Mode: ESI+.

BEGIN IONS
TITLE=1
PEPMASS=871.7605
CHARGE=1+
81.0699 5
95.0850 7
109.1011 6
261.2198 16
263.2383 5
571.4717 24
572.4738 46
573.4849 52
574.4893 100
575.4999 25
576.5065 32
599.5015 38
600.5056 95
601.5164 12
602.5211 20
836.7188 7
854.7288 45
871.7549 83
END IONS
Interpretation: Losses from the precursor: NH3 to 854.7288. The ion is C55H100NO6+. Class: Glycerolipids. What was isolated is the M+1 isotope of that ion. Estimated probability 0.96.

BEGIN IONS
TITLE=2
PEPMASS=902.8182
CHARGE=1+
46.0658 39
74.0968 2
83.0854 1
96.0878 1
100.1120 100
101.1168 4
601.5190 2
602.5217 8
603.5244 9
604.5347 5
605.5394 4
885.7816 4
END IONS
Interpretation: Ion formula probably C57H108NO6+. Class: Glycerolipids. Estimated probability 0.83.

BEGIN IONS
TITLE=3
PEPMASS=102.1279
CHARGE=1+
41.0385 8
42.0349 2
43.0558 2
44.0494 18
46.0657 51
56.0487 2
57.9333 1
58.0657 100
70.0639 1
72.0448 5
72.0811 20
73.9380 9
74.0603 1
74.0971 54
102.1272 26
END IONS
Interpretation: Losses from the precursor: C2H4 to 74.0971, C4H8 to 46.0657. Fragments: 74.0971 C4H12N+, 58.0657 C3H8N+, 46.0657 C2H8N+. [M+H]+ of C6H15N, probably Triethylamine, CCN(CC)CC. Class: Organonitrogen compounds. Estimated probability 0.80.
Structure candidates for C6H15N [M+H]+, most likely first: 0.80 Triethylamine, CCN(CC)CC | 0.20 other

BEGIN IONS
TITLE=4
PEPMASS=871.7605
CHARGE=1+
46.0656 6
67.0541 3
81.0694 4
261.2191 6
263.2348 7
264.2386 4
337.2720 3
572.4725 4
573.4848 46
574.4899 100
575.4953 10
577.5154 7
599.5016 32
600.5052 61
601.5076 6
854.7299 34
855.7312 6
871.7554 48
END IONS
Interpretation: Losses from the precursor: NH3 to 854.7299. Ion formula probably C55H100NO6+.

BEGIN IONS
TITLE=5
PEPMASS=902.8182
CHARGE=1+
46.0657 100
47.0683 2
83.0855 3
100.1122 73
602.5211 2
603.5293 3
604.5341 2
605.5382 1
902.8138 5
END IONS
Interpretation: Ion formula probably C57H108NO6+. Class: Glycerolipids. Estimated probability 0.83.

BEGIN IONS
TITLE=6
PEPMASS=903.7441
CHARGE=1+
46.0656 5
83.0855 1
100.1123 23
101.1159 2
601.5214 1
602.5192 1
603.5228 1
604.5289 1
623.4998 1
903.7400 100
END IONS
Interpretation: Small ions: 100.1123 C6H14N+, 46.0656 C2H8N+. No formula scored well. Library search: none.

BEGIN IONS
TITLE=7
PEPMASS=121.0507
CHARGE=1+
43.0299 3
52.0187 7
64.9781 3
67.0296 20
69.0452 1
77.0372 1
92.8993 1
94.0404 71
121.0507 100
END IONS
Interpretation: Losses from the precursor: HCN to 94.0404. Fragment formulas: 94.0404 C4H4N3+, 67.0296 C3H3N2+, 52.0187 C3H2N+. [M+H]+ of C5H4N4, probably Purine, c1ncc2nc[nH]c2n1. Estimated probability 0.86.
Structure candidates for C5H4N4 [M+H]+, most likely first: 0.86 Purine, c1ncc2nc[nH]c2n1 | 0.14 other

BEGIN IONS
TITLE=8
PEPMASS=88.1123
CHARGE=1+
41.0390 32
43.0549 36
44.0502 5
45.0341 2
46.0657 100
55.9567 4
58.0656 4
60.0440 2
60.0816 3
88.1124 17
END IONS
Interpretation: Losses from the precursor: C3H6 to 46.0657, C2H7N to 43.0549. Fragment formulas: 46.0657 C2H8N+, 44.0502 C2H6N+, 43.0549 C3H7+, 41.0390 C3H5+. Likely formula C5H13N ([M+H]+, ion C5H14N+). Class: Organonitrogen compounds. Estimated probability 0.89.
Structure candidates for C5H13N [M+H]+, most likely first: 0.16 N-ethylpropan-1-amine, CCCNCC | 0.08 N,N-dimethylpropan-1-amine, CCCN(C)C | 0.04 N-ethylpropan-2-amine, CCNC(C)C | 0.03 methanidyl-methyl-propan-2-ylazanium, [CH2-][NH+](C)C(C)C | 0.69 other

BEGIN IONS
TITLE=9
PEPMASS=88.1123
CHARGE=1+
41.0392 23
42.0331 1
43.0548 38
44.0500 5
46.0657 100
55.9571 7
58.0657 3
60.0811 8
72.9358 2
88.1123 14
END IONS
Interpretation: Losses from the precursor: C3H6 to 46.0657, C2H7N to 43.0548. Assigned ions: 46.0657 C2H8N+, 43.0548 C3H7+. Likely formula C5H13N ([M+H]+, ion C5H14N+). Class: Organonitrogen compounds. Estimated probability 0.89.
Structure candidates for C5H13N [M+H]+, most likely first: 0.16 N-ethylpropan-1-amine, CCCNCC | 0.08 N,N-dimethylpropan-1-amine, CCCN(C)C | 0.04 N-ethylpropan-2-amine, CCNC(C)C | 0.03 methanidyl-methyl-propan-2-ylazanium, [CH2-][NH+](C)C(C)C | 0.69 other

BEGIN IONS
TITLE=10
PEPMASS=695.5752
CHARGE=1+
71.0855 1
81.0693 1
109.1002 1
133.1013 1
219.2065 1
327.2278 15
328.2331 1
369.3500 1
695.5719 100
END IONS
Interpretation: Main product ions: 327.2278 C20H32NaO2+, 133.1013 C10H13+, 81.0693 C6H9+, 71.0855 C5H11+. Probably CE 20:4, C47H76O2, as [M+Na]+. Estimated probability 0.77.

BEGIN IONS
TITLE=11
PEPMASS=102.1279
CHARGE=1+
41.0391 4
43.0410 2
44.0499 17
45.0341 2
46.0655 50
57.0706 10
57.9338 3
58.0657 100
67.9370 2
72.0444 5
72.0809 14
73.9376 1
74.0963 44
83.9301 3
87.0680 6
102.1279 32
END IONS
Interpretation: Losses from the precursor: C2H4 to 74.0963, C4H8 to 46.0655. Main product ions: 58.0657 C3H8N+, 46.0655 C2H8N+. [M+H]+ of C6H15N, probably Triethylamine, CCN(CC)CC. Class: Organonitrogen compounds. Estimated probability 0.80.
Structure candidates for C6H15N [M+H]+, most likely first: 0.80 Triethylamine, CCN(CC)CC | 0.20 other

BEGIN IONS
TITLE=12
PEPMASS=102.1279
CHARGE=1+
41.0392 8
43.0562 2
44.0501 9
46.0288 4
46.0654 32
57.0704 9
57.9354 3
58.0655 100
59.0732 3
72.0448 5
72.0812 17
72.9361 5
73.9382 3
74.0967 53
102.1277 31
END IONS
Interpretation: Losses from the precursor: C2H4 to 74.0967, C4H8 to 46.0654. Fragments: 74.0967 C4H12N+, 58.0655 C3H8N+, 46.0654 C2H8N+. [M+H]+ of C6H15N, probably Triethylamine, CCN(CC)CC. Class: Organonitrogen compounds. Estimated probability 0.80.
Structure candidates for C6H15N [M+H]+, most likely first: 0.80 Triethylamine, CCN(CC)CC | 0.20 other

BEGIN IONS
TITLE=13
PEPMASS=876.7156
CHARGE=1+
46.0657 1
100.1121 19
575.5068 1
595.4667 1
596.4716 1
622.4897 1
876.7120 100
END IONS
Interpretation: Small ions: 100.1121 C6H14N+, 46.0657 C2H8N+. No formula scored well. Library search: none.

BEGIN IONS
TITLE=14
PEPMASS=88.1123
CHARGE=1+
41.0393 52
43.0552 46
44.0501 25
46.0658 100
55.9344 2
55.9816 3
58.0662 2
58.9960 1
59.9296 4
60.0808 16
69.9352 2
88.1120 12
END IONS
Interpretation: Losses from the precursor: C2H4 to 60.0808, C3H6 to 46.0658, C2H7N to 43.0552. Peaks explained: 46.0658 C2H8N+, 44.0501 C2H6N+, 43.0552 C3H7+, 41.0393 C3H5+. Likely formula C5H13N ([M+H]+, ion C5H14N+). Class: Organonitrogen compounds. Estimated probability 0.89.
Structure candidates for C5H13N [M+H]+, most likely first: 0.16 N-ethylpropan-1-amine, CCCNCC | 0.08 N,N-dimethylpropan-1-amine, CCCN(C)C | 0.04 N-ethylpropan-2-amine, CCNC(C)C | 0.03 methanidyl-methyl-propan-2-ylazanium, [CH2-][NH+](C)C(C)C | 0.69 other

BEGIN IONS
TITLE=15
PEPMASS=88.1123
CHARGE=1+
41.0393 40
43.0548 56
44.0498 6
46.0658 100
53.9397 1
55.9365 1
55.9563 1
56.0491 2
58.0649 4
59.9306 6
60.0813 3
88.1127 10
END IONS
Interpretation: Losses from the precursor: C3H6 to 46.0658, C2H7N to 43.0548. Peaks explained: 46.0658 C2H8N+, 43.0548 C3H7+, 41.0393 C3H5+. Likely formula C5H13N ([M+H]+, ion C5H14N+). Class: Organonitrogen compounds. Estimated probability 0.89.
Structure candidates for C5H13N [M+H]+, most likely first: 0.16 N-ethylpropan-1-amine, CCCNCC | 0.08 N,N-dimethylpropan-1-amine, CCCN(C)C | 0.04 N-ethylpropan-2-amine, CCNC(C)C | 0.03 methanidyl-methyl-propan-2-ylazanium, [CH2-][NH+](C)C(C)C | 0.69 other

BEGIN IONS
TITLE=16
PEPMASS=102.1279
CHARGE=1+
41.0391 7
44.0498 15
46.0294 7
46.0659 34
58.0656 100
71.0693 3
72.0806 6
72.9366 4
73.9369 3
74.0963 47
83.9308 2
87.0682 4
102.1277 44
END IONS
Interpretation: Losses from the precursor: C2H4 to 74.0963, C4H8 to 46.0659. Assigned ions: 74.0963 C4H12N+, 58.0656 C3H8N+, 46.0659 C2H8N+. [M+H]+ of C6H15N, probably Triethylamine, CCN(CC)CC. Class: Organonitrogen compounds. Estimated probability 0.80.
Structure candidates for C6H15N [M+H]+, most likely first: 0.80 Triethylamine, CCN(CC)CC | 0.20 other

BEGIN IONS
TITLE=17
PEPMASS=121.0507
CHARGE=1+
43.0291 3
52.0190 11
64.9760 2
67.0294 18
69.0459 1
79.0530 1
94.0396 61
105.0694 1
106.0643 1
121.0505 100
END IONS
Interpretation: Losses from the precursor: HCN to 94.0396. Fragments: 94.0396 C4H4N3+, 67.0294 C3H3N2+, 52.0190 C3H2N+. [M+H]+ of C5H4N4, probably Purine, c1ncc2nc[nH]c2n1. Estimated probability 0.86.
Structure candidates for C5H4N4 [M+H]+, most likely first: 0.86 Purine, c1ncc2nc[nH]c2n1 | 0.14 other

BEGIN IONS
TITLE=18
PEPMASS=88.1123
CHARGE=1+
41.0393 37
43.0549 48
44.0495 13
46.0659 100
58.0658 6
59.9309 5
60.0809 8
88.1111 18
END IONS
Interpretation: Losses from the precursor: C3H6 to 46.0659, C2H7N to 43.0549. Main product ions: 46.0659 C2H8N+, 44.0495 C2H6N+, 43.0549 C3H7+, 41.0393 C3H5+. Likely formula C5H13N ([M+H]+, ion C5H14N+). Class: Organonitrogen compounds. Estimated probability 0.89.
Structure candidates for C5H13N [M+H]+, most likely first: 0.16 N-ethylpropan-1-amine, CCCNCC | 0.08 N,N-dimethylpropan-1-amine, CCCN(C)C | 0.04 N-ethylpropan-2-amine, CCNC(C)C | 0.03 methanidyl-methyl-propan-2-ylazanium, [CH2-][NH+](C)C(C)C | 0.69 other

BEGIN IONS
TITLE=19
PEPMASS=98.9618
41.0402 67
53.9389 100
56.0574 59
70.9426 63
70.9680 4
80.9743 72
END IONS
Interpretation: Reads as inorganic or metal-containing ion. Estimated probability 0.80.

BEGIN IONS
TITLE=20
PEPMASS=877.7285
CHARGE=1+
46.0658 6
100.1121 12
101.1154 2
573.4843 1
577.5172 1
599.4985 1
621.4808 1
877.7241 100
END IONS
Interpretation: Small ions: 100.1121 C6H14N+, 46.0658 C2H8N+. No formula scored well. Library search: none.

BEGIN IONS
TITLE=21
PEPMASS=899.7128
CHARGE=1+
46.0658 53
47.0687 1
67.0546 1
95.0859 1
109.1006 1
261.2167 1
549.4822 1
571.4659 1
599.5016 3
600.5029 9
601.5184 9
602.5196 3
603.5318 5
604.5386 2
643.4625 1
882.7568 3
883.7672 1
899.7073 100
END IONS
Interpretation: The ion is C57H96NaO6+. Another ion of the same compound would help confirm this.

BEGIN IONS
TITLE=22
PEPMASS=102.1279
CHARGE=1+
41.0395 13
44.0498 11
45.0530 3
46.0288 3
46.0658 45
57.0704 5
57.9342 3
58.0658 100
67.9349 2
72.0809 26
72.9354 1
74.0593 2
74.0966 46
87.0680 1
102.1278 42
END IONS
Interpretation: Losses from the precursor: C2H4 to 74.0966, C4H8 to 46.0658. Peaks explained: 74.0966 C4H12N+, 72.0809 C4H10N+, 58.0658 C3H8N+, 46.0658 C2H8N+, 44.0498 C2H6N+, 41.0395 C3H5+. [M+H]+ of C6H15N, probably Triethylamine, CCN(CC)CC. Class: Organonitrogen compounds. Estimated probability 0.80.
Structure candidates for C6H15N [M+H]+, most likely first: 0.80 Triethylamine, CCN(CC)CC | 0.20 other

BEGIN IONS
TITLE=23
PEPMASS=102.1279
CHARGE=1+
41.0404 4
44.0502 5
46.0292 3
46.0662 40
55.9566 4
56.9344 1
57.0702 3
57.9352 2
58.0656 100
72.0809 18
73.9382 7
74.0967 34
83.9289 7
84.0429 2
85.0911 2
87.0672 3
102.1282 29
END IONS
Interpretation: Losses from the precursor: C2H4 to 74.0967, C4H8 to 46.0662. Peaks explained: 74.0967 C4H12N+, 72.0809 C4H10N+, 58.0656 C3H8N+, 46.0662 C2H8N+. [M+H]+ of C6H15N, probably Triethylamine, CCN(CC)CC. Class: Organonitrogen compounds. Estimated probability 0.80.
Structure candidates for C6H15N [M+H]+, most likely first: 0.80 Triethylamine, CCN(CC)CC | 0.20 other

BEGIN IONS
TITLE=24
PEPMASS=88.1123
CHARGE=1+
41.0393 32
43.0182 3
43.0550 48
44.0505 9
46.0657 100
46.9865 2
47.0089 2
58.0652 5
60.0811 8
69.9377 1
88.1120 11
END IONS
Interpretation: Losses from the precursor: C3H6 to 46.0657, C2H7N to 43.0550. Fragment formulas: 46.0657 C2H8N+, 43.0550 C3H7+, 41.0393 C3H5+. Likely formula C5H13N ([M+H]+, ion C5H14N+). Class: Organonitrogen compounds. Estimated probability 0.89.
Structure candidates for C5H13N [M+H]+, most likely first: 0.16 N-ethylpropan-1-amine, CCCNCC | 0.08 N,N-dimethylpropan-1-amine, CCCN(C)C | 0.04 N-ethylpropan-2-amine, CCNC(C)C | 0.03 methanidyl-methyl-propan-2-ylazanium, [CH2-][NH+](C)C(C)C | 0.69 other

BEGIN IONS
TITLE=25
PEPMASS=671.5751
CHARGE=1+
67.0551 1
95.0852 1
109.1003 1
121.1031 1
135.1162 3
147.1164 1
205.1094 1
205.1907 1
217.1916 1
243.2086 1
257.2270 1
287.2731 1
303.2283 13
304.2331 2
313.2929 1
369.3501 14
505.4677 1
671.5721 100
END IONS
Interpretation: Assigned ions: 257.2270 C19H29+, 147.1164 C11H15+, 135.1162 C10H15+, 109.1003 C8H13+, 95.0852 C7H11+, 67.0551 C5H7+. A weak lead: CE 18:2, C45H76O2, [M+Na]+. Estimated probability 0.54.

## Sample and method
Organism: Homo sapiens
Acquired on: 6545 Q-TOF LC/MS
Project: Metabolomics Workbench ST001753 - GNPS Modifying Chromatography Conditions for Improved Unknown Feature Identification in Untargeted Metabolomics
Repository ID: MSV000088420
